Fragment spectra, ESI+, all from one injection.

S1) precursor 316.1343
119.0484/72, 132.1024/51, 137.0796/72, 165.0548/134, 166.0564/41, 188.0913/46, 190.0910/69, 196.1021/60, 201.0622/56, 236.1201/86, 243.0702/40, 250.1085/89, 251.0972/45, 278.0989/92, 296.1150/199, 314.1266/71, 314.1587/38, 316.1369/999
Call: By mass alone: 132.1024 C6H14NO2+. Observed at 0.6 min.

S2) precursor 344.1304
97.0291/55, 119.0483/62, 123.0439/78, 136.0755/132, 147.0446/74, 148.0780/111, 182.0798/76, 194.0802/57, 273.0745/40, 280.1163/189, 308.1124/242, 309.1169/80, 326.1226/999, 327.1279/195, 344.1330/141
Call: By mass alone: 136.0755 C8H10NO+, 123.0439 C7H7O2+. Observed at 0.7 min.

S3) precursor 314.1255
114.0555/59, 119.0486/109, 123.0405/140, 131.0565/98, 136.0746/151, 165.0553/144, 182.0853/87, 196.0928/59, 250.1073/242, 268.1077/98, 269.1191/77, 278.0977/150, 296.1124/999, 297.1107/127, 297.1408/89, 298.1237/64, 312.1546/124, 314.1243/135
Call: By mass alone: 114.0555 C5H8NO2+. Observed at 0.7 min.

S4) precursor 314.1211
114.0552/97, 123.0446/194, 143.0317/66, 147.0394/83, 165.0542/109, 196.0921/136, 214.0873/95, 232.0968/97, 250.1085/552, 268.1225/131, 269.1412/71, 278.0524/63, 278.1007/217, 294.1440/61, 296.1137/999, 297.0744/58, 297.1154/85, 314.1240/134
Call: Losses from the precursor: 2 H2O to 278.1007. By mass alone: 123.0446 C7H7O2+, 114.0552 C5H8NO2+. Observed at 0.7 min.

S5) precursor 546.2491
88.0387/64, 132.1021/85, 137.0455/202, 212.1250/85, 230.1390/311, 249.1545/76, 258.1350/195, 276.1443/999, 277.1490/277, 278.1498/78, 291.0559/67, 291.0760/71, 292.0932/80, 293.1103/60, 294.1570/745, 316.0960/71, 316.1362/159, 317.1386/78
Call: By mass alone: 137.0455 C5H5N4O+, 132.1021 C6H14NO2+, 88.0387 C3H6NO2+. Observed at 0.7 min.

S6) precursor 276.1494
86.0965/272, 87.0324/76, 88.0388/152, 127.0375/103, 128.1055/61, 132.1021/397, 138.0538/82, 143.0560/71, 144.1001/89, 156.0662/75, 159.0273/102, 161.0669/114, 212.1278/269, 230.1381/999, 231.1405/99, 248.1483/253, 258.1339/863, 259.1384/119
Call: By mass alone: 132.1021 C6H14NO2+. Observed at 0.8 min.

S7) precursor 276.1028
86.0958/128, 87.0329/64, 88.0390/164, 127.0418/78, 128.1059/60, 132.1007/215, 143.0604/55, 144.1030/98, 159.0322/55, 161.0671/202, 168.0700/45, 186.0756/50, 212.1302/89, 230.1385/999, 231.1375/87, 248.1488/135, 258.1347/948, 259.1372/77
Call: By mass alone: 143.0604 C9H7N2+, 88.0390 C3H6NO2+, 86.0958 C5H12N+. Observed at 0.8 min.

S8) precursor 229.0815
97.0286/91 C5H5O2+ (loss of C4H8N2O3), 99.0437/125 C5H7O2+ (loss of C4H6N2O3), 113.0352/999 C4H5N2O2+ (loss of C5H8O3), 117.0530/222, 119.0594/115 C7H7N2+ (loss of C2H6O5), 119.0766/78, 137.1054/103, 138.0894/91, 150.0826/87, 163.9415/194, 165.0591/144, 175.0212/81, 180.0888/115, 182.1177/144, 185.9474/78, 207.0153/97, 218.0743/100, 227.2071/97
Call: C9H13N2O5+; most likely C9H12N2O5 as [M+H]+. No structure assigned. Observed at 0.8 min.
Structure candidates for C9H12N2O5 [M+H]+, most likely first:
  deoxyuridine, O=c1ccn(C2CC(O)C(CO)O2)c(=O)[nH]1, p=0.26
  CC1OC(n2ccc(=O)[nH]c2=O)C(O)C1O, p=0.05
  other, p=0.69

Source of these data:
Organism or sample type: Homo sapiens
Mass spectrometer: maXis
Study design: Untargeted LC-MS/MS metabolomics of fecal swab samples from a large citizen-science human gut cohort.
Clinical group: unhealthy (not otherwise specified)
Material: feces
Extract: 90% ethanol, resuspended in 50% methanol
Project: AmericanGut3K dataset
Repository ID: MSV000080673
